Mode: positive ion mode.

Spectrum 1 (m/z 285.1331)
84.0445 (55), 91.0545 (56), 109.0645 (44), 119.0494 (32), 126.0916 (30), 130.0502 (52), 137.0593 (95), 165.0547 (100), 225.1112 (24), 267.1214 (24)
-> Small ions: 109.0645 C7H9O+, 91.0545 C7H7+, 84.0445 C4H6NO+. Retention time: 230 s.

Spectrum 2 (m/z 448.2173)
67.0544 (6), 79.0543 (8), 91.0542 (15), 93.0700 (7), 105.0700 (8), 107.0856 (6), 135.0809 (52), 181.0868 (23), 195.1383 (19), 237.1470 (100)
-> Small ions: 135.0809 C9H11O+, 91.0542 C7H7+, 79.0543 C6H7+. Retention time: 230 s.

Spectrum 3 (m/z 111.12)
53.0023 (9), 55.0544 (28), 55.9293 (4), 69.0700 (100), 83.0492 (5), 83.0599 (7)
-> Unknown. Retention time: 228 s.

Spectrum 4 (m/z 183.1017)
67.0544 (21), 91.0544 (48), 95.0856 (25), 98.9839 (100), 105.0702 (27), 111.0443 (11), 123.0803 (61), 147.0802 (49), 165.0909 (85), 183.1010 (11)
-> Small ions: 123.0803 C8H11O+, 105.0702 C8H9+, 91.0544 C7H7+. Retention time: 229 s.

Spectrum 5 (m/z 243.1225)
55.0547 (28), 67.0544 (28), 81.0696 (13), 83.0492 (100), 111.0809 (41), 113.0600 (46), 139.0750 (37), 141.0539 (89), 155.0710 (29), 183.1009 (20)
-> Small ions: 113.0600 C6H9O2+, 111.0809 C7H11O+, 83.0492 C5H7O+. Retention time: 227 s.

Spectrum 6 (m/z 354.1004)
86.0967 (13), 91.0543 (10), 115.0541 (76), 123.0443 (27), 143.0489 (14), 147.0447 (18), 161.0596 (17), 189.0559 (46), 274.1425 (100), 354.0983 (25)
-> Small ions: 143.0489 C10H7O+, 123.0443 C7H7O2+, 115.0541 C9H7+. Retention time: 229 s.

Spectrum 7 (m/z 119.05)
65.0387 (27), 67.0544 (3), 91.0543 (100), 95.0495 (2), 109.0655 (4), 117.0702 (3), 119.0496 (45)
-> Small ions: 91.0543 C7H7+, 65.0387 C5H5+. Retention time: 230 s.

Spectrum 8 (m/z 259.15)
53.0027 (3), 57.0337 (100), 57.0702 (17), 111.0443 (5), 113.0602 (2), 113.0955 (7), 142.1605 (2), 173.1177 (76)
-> Small ions: 57.0702 C4H9+, 57.0337 C3H5O+. Retention time: 229 s.

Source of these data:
Organism or sample type: Homo sapiens
Mass spectrometer: Q Exactive
Sample metadata: method: pHILIC, Q Exactive, positive mode MS/MS; smoking: ExSmoker; clinical group: resistant hypertension patients; extract: chloroform/methanol/water (1:3:1); material: urine
Study: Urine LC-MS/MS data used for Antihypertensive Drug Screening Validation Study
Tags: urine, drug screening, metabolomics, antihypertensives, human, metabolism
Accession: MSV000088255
